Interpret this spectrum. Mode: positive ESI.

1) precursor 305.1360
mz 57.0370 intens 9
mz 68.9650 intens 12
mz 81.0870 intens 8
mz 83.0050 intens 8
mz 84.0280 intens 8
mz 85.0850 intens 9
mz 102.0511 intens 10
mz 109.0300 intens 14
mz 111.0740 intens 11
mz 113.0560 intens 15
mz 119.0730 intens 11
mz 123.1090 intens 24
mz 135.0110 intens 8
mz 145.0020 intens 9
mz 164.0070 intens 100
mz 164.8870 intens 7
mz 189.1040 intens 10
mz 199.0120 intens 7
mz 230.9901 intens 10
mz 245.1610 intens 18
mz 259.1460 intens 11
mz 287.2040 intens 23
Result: Ion formula probably C15H22NaO5+. Retention time: 611 s.

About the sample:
Organism: Homo sapiens
Mass spectrometer: Orbitrap Eclipse
Run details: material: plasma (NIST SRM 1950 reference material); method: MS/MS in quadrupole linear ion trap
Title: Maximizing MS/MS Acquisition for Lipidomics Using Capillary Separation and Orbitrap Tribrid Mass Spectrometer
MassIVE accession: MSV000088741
